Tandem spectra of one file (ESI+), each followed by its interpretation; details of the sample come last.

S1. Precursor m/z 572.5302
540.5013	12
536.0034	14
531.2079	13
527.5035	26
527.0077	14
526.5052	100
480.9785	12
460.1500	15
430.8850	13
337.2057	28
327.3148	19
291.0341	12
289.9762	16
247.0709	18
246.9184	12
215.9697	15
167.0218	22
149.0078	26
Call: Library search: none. No confident formula. Neutral losses: CH4O to 540.5013. Retention 216 s.

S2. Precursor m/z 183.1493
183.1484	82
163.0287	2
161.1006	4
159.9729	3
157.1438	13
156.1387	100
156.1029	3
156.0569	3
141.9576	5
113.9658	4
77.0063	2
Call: C10H19N2O+; most likely C10H18N2O as [M+H]+. No structure assigned. Retention 221 s.

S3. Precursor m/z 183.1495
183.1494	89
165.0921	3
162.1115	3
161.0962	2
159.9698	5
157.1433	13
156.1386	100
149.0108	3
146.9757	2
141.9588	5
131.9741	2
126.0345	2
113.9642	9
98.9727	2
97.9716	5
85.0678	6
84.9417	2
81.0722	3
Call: C10H19N2O+; most likely C10H18N2O as [M+H]+. No structure assigned. A better scan would help confirm this. Retention 222 s.

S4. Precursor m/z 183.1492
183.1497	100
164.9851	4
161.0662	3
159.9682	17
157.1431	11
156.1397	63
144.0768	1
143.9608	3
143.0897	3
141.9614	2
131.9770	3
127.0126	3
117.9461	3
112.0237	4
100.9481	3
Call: C10H19N2O+; most likely C10H18N2O as [M+H]+. No structure assigned. A better scan would help confirm this. Retention 222 s.

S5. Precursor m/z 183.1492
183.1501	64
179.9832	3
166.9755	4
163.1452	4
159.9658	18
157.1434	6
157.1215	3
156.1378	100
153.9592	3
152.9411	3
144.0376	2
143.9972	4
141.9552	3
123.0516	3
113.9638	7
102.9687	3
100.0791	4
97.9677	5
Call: C10H19N2O+; most likely C10H18N2O as [M+H]+. No structure assigned. Retention 223 s.

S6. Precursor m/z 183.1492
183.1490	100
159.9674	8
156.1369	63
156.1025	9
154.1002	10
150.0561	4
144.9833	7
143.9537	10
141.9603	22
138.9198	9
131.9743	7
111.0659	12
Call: The ion is C10H19N2O+. A better scan would help confirm this. Retention 225 s.

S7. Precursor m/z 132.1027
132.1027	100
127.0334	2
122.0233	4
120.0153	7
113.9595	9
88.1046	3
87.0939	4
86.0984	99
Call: The ion is C6H14NO2+. A better scan would help confirm this. Retention 227 s.

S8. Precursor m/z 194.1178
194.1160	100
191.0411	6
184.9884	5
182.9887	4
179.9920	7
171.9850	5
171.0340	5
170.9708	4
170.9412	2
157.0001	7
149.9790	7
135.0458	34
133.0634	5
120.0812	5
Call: Best ion formula, uncertain: C11H16NO2+. A better scan would help confirm this. Retention 227 s.

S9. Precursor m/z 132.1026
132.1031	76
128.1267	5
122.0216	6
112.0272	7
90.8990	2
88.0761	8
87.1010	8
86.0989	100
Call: The ion is C6H14NO2+. A better scan would help confirm this. Retention 228 s.

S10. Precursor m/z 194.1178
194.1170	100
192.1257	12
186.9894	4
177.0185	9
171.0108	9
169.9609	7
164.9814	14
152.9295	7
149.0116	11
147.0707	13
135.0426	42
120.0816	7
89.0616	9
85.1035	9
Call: Best ion formula, uncertain: C11H16NO2+. Retention 229 s.

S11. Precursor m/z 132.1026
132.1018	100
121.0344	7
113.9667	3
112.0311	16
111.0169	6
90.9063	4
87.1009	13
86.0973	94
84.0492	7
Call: Tentatively Leucine, CC(C)CC(N)C(=O)O or a related isomer (C6H13NO2, [M+H]+). A better scan would help confirm this. Retention 231 s.
Possible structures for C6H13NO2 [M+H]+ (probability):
Leucine, CC(C)CC(N)C(=O)O (59%)
Isoleucine, CCC(C)C(N)C(=O)O (5%)
other (36%)

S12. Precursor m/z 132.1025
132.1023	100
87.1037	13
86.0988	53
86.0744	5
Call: Best ion formula, uncertain: C6H14NO2+. Retention 232 s.

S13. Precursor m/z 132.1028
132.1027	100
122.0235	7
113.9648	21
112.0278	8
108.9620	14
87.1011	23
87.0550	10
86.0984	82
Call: The ion is C6H14NO2+. A better scan would help confirm this. Retention 233 s.

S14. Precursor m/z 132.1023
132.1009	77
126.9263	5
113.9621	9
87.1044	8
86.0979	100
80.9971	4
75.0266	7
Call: Tentatively Leucine, CC(C)CC(N)C(=O)O or a related isomer (C6H13NO2, [M+H]+). Retention 235 s.
Possible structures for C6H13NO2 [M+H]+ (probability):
Leucine, CC(C)CC(N)C(=O)O (61%)
Isoleucine, CCC(C)C(N)C(=O)O (7%)
other (32%)

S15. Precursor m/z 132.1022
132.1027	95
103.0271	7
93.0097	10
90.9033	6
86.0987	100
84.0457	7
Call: The ion is C6H14NO2+. Retention 241 s.

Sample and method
Acquired on: maXis
Run details: run type: blank
Data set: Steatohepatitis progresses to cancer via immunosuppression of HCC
Keywords: HCC, NAFLD, NASH
